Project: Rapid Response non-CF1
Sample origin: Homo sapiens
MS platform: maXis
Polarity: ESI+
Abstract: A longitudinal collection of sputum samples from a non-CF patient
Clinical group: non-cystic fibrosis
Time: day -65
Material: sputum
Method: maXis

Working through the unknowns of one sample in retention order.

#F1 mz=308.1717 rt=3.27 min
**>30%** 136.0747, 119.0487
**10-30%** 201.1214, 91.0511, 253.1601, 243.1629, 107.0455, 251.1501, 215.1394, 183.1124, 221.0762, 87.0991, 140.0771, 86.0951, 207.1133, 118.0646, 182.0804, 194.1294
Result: Tentative composition C14H22N5O3+. This spectrum alone may not be enough to confirm it.
Fragment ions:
107.0455: C2H7N2O3+
118.0646: C8H8N+ (C6H14N4O3 lost)
119.0487: C8H7O+ (C6H15N5O2 lost)
136.0747: C8H10NO+ (C6H12N4O2 lost)
182.0804: C9H12NO3+ (C5H10N4 lost)
183.1124: C9H15N2O2+ (C5H7N3O lost)
194.1294: C10H16N3O+ (C4H6N2O2 lost)
207.1133: C11H15N2O2+ (C3H7N3O lost)
215.1394: C10H19N2O3+ (C4H3N3 lost)
251.1501: C12H19N4O2+ (C2H3NO lost)

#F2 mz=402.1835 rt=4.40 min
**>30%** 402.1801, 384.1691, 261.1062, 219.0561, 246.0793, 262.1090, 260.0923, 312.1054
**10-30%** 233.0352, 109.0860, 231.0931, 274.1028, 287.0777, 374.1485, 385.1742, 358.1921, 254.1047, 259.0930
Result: [M+H]+ of C21H24FN3O4; best candidate, uncertain: moxifloxacin, COc1c(N2CC3CCCNC3C2)c(F)cc2c(=O)c(C(=O)O)cn(C3CC3)c12. Likely class: Quinolines and derivatives.
Possible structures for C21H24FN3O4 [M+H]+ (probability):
moxifloxacin, COc1c(N2CC3CCCNC3C2)c(F)cc2c(=O)c(C(=O)O)cn(C3CC3)c12: 61%
COc1cc2c(=O)c(C(=O)O)cn(C3CC3)c2c(F)c1N1CC2CCCNC2C1: 6%
COc1c(N2CCC(C3(N)CC3)C2)ccc2c(=O)c(C(=O)O)cn(C3CC3F)c12: 3%
other: 30%
Fragment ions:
231.0931: C13H12FN2O+ (C8H13NO3 lost)
233.0352: C11H6FN2O3+ (C10H19NO lost)
246.0793: C13H11FN2O2+•
260.0923: C14H14NO4+ (C7H11FN2 lost)
261.1062: C19H14F+ (C2H11N3O4 lost)
262.1090: C17H14N2O+•
274.1028: C19H13FN+ (C2H12N2O4 lost)
312.1054: C21H13FN2+•
358.1921: C20H25FN3O2+ (CO2 lost)
374.1485: C19H21FN3O4+ (C2H4 lost)
384.1691: C21H23FN3O3+ (H2O lost)
402.1801: precursor

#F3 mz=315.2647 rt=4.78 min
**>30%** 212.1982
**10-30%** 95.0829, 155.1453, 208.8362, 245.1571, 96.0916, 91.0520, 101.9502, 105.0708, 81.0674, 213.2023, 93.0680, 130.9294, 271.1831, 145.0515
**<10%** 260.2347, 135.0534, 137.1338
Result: Likely formula C17H34N2O3 ([M+H]+, ion C17H35N2O3+). Some main peaks are unassigned, so the spectrum may be mixed.

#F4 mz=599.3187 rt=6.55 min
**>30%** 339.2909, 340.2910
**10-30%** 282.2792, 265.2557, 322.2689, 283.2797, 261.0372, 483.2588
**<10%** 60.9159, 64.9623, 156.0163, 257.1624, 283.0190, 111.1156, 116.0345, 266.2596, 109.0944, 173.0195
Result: A weak lead: LPI 18:1, C27H51O12P, [M+H]+. This scan alone may not settle the call.
Fragment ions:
261.0372: C6H14O9P+
339.2909: C21H39O3+
483.2588: C25H39O9+ (C2H13O3P lost)

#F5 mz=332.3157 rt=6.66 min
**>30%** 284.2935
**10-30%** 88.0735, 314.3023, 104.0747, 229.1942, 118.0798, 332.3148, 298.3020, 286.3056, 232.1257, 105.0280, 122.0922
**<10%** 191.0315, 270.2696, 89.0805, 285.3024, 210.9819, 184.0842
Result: Tentative composition C19H42NO3+.

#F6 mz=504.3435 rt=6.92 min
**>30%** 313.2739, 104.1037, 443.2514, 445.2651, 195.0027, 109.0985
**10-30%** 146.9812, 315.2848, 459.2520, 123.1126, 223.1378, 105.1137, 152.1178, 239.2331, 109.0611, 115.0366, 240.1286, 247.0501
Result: A weak lead: LPC O-16:0, C24H52NO6P, [M+Na]+.

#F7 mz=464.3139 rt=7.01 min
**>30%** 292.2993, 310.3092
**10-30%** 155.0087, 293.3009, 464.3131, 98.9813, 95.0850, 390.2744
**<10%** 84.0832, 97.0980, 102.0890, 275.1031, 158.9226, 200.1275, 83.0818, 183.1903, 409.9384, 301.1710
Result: A weak lead: LPE O-18:2, C23H46NO6P, [M+H]+.
Fragment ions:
95.0850: C7H11+
200.1275: C10H18NO3+
292.2993: C20H38N+ (C3H9O6P lost)
310.3092: C20H40NO+ (C3H7O5P lost)
390.2744: C20H41NO4P+ (C3H6O2 lost)
464.3131: precursor

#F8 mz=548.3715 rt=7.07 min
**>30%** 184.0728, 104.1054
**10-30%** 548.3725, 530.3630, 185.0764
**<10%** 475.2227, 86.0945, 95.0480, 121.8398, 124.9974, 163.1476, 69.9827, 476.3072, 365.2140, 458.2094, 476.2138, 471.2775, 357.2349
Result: A weak lead: LPC 20:2, C28H54NO7P, [M+H]+.
Fragment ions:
95.0480: C6H7O+
163.1476: C12H19+
548.3725: precursor

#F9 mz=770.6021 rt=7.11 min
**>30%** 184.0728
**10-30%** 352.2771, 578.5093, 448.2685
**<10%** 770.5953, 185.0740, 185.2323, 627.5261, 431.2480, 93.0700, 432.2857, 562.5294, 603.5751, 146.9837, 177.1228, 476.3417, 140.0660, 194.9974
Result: A weak lead: PC O-36:3, C44H85NO7P, [M]+.
Fragment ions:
93.0700: C7H9+
146.9837: C4H4O4P+
432.2857: C22H43NO5P+
562.5294: C33H73NO3P+

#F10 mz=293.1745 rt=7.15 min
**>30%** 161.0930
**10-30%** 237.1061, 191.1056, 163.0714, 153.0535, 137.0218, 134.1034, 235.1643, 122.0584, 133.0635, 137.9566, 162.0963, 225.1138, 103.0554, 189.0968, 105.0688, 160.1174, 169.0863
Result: Tentative composition C17H25O4+. Some main peaks are unassigned, so the spectrum may be mixed.

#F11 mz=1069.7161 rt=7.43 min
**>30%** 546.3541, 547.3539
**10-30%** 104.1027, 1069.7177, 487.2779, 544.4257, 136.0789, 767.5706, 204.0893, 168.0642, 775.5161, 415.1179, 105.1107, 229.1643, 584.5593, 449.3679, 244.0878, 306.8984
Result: Composition C52H108N2NaO14P2+; not identified further. This ion alone may not settle the call.

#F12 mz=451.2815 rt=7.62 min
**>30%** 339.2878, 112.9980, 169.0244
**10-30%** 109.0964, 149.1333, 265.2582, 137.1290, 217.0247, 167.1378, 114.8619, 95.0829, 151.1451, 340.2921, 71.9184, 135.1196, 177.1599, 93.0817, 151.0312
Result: Likely formula C22H43O7P ([M+H]+, ion C22H44O7P+).

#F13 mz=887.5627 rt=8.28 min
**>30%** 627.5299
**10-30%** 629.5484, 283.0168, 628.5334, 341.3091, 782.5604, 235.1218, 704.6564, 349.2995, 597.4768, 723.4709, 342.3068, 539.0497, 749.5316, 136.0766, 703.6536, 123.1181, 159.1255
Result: Tentative composition C47H84O13P+.

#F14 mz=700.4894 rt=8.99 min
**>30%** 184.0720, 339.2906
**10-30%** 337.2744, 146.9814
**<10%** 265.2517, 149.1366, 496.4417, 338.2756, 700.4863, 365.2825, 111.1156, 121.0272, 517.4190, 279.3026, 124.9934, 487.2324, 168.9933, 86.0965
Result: Probably PC 30:3, C38H70NO8P, as [M+H]+.
Fragment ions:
265.2517: C18H33O+
279.3026: C20H39+
337.2744: C21H37O3+
339.2906: C21H39O3+
700.4863: precursor

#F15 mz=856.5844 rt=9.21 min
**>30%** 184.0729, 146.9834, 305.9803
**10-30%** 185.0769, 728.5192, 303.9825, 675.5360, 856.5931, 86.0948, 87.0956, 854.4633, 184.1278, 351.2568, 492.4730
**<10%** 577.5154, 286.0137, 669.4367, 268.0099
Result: Likely formula C50H84NO9P ([M+H-H2O]+, ion C50H83NO8P+).
Fragment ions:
146.9834: C4H4O4P+
351.2568: C24H33NO+•
577.5154: C37H69O4+
675.5360: C45H71O4+ (C5H12NO4P lost)
856.5931: precursor

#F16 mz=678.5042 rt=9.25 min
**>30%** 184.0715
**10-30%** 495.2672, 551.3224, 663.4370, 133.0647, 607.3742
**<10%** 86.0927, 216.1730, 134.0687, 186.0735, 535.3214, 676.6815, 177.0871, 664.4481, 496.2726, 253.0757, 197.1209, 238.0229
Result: Tentative composition C36H73NO8P+.

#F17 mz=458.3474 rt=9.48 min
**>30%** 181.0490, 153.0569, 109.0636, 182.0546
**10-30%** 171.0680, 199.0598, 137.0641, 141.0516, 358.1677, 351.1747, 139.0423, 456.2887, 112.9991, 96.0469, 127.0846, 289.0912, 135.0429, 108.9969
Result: Tentative composition C25H48NO6+.
Fragment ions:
135.0429: C8H7O2+
153.0569: C11H7N+•
171.0680: C11H9NO+•
181.0490: C9H9O4+
199.0598: C9H11O5+

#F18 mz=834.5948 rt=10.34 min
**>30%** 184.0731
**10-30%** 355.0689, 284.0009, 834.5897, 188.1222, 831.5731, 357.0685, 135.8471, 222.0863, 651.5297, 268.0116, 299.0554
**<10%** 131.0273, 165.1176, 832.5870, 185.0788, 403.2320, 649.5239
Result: Tentative composition C48H85NO8P+.
Fragment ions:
268.0116: C11H9O6P+•
651.5297: C36H76O7P+ (C12H9NO lost)

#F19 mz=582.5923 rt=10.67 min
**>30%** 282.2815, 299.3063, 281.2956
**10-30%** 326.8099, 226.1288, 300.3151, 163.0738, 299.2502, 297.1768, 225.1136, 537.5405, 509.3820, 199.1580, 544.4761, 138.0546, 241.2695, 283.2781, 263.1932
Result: Tentative composition C36H76N3O2+. This ion alone may not settle the call.

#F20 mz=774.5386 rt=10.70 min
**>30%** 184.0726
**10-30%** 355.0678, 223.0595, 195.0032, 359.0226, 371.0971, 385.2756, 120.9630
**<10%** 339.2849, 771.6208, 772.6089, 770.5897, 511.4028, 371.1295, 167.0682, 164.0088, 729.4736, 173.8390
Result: Tentative composition C45H77NO7P+.

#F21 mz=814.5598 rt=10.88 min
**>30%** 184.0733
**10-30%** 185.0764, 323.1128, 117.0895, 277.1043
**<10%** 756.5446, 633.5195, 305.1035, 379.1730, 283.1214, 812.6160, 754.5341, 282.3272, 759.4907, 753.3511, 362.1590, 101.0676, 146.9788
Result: Tentative composition C44H81NO10P+.
Fragment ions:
277.1043: C8H22O8P+
323.1128: C16H19O7+
754.5341: C42H77NO8P+ (C2H4O2 lost)

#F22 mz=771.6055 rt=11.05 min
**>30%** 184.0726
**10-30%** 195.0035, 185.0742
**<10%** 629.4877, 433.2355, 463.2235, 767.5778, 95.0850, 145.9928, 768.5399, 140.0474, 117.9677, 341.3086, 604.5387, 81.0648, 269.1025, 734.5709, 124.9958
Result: Probably SM 38:3;O3, C43H83N2O7P, as [M+H]+.
Fragment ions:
95.0850: C7H11+
117.9677: C2HNO3P+
140.0474: C3H11NO3P+
433.2355: C21H38O7P+
629.4877: C36H70O6P+ (C7H14N2O lost)

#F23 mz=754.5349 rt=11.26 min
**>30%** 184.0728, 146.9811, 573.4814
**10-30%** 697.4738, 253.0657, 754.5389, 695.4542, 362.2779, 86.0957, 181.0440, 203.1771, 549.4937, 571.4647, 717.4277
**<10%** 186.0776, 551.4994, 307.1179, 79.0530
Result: Tentative composition C42H77NO8P+.
Fragment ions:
86.0957: C5H12N+
551.4994: C35H67O4+
754.5389: precursor

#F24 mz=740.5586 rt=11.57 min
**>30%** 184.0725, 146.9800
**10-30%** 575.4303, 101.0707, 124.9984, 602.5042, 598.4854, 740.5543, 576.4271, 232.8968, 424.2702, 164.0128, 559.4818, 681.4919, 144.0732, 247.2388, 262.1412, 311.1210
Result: Probably PC O-34:4, C42H78NO7P, as [M+H]+.

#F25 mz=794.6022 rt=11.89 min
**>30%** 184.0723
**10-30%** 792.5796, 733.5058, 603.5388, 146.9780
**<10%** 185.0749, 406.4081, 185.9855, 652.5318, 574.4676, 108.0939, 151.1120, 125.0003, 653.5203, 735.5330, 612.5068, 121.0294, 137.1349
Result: Likely formula C46H84NO7P ([M+H]+, ion C46H85NO7P+). Likely class: Glycerophospholipids.
Fragment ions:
125.0003: C2H6O4P+
151.1120: C10H15O+
735.5330: C43H76O7P+ (C3H9N lost)
